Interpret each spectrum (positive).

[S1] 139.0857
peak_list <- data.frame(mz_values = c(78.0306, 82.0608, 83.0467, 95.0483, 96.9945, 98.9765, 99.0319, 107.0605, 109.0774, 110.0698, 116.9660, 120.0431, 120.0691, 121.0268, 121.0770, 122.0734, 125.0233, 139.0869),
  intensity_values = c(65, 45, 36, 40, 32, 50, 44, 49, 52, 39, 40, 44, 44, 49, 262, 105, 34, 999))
Ion formula C7H11N2O+; adduct and structure open. This scan alone may not settle the call. Retention time: 1.3 min.

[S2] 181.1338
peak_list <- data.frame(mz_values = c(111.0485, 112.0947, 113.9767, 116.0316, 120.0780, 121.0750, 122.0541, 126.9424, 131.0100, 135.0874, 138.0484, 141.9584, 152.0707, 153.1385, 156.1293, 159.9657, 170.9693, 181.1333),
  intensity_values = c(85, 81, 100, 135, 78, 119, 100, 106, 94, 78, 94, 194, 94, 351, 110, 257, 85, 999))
Best ion formula, uncertain: C10H17N2O+. Retention time: 1.4 min.

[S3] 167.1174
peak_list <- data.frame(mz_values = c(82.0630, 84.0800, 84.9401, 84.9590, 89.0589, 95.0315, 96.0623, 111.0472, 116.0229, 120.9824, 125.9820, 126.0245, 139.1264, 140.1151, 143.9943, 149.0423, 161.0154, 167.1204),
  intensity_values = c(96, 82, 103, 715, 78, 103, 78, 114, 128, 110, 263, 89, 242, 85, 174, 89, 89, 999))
Small ions: 84.0800 C5H10N+. Retention time: 1.4 min.

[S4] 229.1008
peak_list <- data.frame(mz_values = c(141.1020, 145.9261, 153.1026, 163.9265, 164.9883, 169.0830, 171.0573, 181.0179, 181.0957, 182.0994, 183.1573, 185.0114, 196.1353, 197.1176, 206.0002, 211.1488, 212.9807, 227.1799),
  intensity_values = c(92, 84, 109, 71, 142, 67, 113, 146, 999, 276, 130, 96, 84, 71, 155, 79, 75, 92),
  ann = c("C7H13N2O+", NA, "C8H13N2O+", NA, NA, NA, "C7H11N2OS+", NA, "C9H13N2O2+", NA, NA, NA, NA, NA, NA, NA, NA, NA))
C10H17N2O2S+; most likely C10H16N2O2S as [M+H]+. No structure assigned. Likely class: Carboxylic acids and derivatives. This scan alone may not settle the call. (p = 0.92). Retention time: 1.4 min.
Possible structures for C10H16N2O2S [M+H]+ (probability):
- cyclo(methionylpropyl), CSCCC1NC(=O)C2CCCN2C1=O: 0.42
- not listed: 0.58

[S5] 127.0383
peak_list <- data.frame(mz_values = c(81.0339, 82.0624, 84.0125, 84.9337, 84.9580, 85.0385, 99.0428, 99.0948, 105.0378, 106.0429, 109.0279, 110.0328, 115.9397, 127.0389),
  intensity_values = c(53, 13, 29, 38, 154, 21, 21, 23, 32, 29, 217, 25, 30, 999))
Ion formula C6H7O3+; adduct and structure open. This scan alone may not settle the call. Retention time: 1.7 min.

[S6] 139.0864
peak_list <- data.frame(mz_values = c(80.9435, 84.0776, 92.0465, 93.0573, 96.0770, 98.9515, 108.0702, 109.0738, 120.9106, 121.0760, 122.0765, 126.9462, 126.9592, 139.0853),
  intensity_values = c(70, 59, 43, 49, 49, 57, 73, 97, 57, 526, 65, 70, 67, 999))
Ion formula C7H11N2O+; adduct and structure open. This scan alone may not settle the call. Retention time: 1.8 min.

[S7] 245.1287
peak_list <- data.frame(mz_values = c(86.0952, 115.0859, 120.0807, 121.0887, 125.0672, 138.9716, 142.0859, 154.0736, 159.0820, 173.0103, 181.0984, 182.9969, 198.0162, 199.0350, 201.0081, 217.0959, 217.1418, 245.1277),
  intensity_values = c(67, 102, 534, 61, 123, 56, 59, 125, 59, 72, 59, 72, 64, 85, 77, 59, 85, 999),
  ann = c("C5H12N+", "C5H11N2O+", "C8H10N+", "C8H11N+•", NA, NA, "C7H12NO2+", "C7H10N2O2+•", NA, NA, NA, NA, NA, NA, NA, "C12H13N2O2+", NA, "C14H17N2O2+ precursor"))
[M+H]+ of C14H16N2O2; a weak lead is cyclo(L-Phe-D-Pro), O=C1NC(Cc2ccccc2)C(=O)N2CCCC12 or something close to it. (p = 0.56). Retention time: 1.8 min.
Possible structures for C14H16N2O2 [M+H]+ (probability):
- cyclo(L-Phe-D-Pro), O=C1NC(Cc2ccccc2)C(=O)N2CCCC12: 0.56
- not listed: 0.44

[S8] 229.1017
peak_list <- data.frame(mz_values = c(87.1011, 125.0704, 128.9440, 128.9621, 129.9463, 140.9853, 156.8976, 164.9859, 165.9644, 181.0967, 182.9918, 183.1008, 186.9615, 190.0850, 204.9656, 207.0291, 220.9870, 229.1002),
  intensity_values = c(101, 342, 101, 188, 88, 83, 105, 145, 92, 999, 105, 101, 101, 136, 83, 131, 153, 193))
Ion formula C10H17N2O2S+; adduct and structure open. This scan alone may not settle the call. Retention time: 1.8 min.

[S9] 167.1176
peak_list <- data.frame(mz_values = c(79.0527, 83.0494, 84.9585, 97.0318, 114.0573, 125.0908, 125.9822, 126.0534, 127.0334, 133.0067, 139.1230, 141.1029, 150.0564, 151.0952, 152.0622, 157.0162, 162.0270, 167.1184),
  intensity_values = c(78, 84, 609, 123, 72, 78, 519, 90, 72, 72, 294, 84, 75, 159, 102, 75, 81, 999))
Best ion formula, uncertain: C9H15N2O+. This scan alone may not settle the call. Much of the strong signal is not assigned to this ion. Retention time: 1.9 min.

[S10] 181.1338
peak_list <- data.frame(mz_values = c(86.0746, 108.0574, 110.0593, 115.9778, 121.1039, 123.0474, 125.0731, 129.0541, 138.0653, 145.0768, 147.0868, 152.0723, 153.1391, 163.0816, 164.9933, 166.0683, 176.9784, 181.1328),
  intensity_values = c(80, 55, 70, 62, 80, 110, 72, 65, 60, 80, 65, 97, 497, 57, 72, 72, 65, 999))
C10H17N2O+; most likely C10H16N2O as [M+H]+. No structure assigned. Retention time: 2.1 min.

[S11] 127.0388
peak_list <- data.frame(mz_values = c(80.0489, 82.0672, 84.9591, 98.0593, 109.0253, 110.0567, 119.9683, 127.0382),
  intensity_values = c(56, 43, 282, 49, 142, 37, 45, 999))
Ion formula C6H7O3+; adduct and structure open. This scan alone may not settle the call. Retention time: 2.2 min.

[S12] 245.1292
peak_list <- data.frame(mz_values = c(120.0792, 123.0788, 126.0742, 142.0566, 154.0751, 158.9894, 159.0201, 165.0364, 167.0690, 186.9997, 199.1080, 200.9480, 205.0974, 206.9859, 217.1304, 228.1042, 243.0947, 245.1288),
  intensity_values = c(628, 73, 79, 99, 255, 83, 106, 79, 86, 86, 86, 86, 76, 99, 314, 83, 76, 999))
C14H17N2O2+; most likely C14H16N2O2 as [M+H]+. No structure assigned. Retention time: 2.3 min.

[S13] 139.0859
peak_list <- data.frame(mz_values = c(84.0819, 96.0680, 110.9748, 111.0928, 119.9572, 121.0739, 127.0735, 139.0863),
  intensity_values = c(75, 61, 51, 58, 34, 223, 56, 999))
Best ion formula, uncertain: C7H11N2O+. This scan alone may not settle the call. Retention time: 2.3 min.

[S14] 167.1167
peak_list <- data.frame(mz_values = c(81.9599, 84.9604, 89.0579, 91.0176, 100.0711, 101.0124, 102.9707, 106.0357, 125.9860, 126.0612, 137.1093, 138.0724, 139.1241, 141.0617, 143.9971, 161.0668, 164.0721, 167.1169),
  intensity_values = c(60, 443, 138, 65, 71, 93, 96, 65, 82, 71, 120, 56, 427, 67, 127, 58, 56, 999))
Best ion formula, uncertain: C9H15N2O+. This scan alone may not settle the call. Retention time: 2.4 min.

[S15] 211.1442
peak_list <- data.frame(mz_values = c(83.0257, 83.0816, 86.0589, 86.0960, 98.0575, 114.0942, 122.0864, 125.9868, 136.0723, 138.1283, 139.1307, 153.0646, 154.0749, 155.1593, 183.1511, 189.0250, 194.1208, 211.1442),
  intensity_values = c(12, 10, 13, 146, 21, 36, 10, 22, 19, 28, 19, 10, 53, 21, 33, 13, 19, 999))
[M+H]+ of C11H18N2O2; a weak lead is Cyclo(proline-leucine), CC(C)CC1NC(=O)C2CCCN2C1=O or something close to it. Retention time: 2.6 min.

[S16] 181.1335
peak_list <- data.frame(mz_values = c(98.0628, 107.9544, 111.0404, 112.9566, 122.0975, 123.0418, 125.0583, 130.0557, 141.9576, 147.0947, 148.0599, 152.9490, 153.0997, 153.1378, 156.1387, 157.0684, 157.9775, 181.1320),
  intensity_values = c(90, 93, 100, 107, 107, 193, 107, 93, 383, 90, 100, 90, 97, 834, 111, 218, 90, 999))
C10H17N2O+; most likely C10H16N2O as [M+H]+. No structure assigned. Retention time: 2.6 min.

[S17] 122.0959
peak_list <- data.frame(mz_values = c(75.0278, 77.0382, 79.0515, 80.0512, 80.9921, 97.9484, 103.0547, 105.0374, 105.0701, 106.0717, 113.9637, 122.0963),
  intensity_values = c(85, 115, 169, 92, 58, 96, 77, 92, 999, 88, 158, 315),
  ann = c(NA, "C6H5+", NA, NA, NA, NA, NA, NA, "C8H9+", NA, NA, "C8H12N+ precursor"))
Ion formula C8H12N+; adduct and structure open. Likely class: Benzene and substituted derivatives. This scan alone may not settle the call. (p = 0.98). Retention time: 2.6 min.

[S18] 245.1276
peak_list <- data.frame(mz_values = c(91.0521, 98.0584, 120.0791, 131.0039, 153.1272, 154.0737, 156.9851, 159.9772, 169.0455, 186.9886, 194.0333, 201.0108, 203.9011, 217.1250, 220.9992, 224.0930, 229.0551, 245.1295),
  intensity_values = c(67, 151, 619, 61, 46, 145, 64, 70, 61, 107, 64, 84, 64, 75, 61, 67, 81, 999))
C14H17N2O2+; most likely C14H16N2O2 as [M+H]+. No structure assigned. Retention time: 2.9 min.

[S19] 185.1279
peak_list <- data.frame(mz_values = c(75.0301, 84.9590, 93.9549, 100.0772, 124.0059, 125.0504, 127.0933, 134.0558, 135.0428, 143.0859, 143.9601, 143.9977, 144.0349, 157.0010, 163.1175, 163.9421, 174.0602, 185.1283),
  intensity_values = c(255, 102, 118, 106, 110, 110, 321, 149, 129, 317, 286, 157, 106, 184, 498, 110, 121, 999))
Best ion formula, uncertain: C9H17N2O2+. Much of the strong signal is not assigned to this ion. Retention time: 2.9 min.

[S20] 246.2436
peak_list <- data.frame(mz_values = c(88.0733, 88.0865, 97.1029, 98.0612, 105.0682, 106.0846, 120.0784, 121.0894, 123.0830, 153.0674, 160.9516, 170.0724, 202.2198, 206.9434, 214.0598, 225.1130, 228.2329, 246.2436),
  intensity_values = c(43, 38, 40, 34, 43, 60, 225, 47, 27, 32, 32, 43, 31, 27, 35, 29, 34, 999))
Ion formula C14H32NO2+; adduct and structure open. This scan alone may not settle the call. Retention time: 3.0 min.

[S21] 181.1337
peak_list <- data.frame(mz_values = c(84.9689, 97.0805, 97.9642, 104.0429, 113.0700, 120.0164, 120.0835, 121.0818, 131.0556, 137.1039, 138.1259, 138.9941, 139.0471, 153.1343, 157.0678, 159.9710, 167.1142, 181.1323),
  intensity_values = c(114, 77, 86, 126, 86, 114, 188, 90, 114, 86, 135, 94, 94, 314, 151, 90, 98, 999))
Best ion formula, uncertain: C10H17N2O+. This scan alone may not settle the call. Much of the strong signal is not assigned to this ion. Retention time: 3.2 min.

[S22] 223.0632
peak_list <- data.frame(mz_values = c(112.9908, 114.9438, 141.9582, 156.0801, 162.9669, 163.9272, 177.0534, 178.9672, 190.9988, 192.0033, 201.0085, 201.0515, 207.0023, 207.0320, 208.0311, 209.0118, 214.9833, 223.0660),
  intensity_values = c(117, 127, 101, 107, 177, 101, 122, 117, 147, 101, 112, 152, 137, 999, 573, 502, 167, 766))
Likely siloxane background ion. This scan alone may not settle the call. (p = 0.93). Retention time: 3.3 min.

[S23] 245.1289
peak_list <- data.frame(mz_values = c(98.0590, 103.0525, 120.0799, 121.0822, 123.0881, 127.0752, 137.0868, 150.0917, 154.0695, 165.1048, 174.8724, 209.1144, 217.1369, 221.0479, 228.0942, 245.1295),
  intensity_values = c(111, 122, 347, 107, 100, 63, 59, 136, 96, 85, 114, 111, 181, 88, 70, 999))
C14H17N2O2+; most likely C14H16N2O2 as [M+H]+. No structure assigned. Retention time: 3.4 min.

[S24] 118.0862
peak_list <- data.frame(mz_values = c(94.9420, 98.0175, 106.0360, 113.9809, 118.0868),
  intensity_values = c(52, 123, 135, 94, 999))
Best ion formula, uncertain: C5H12NO2+. Retention time: 3.7 min.

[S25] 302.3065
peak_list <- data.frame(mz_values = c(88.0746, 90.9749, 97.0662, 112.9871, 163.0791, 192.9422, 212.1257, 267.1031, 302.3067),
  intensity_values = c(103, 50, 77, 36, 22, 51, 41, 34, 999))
Best ion formula, uncertain: C18H40NO2+. Retention time: 3.9 min.

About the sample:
Acquired on: maXis
Study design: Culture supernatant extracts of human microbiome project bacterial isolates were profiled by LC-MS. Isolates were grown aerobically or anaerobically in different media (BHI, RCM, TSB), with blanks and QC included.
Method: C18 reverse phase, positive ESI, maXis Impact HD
Run type: blank
Project: HMP cultures full set
Keywords: bacteria, cultures, gut
Repository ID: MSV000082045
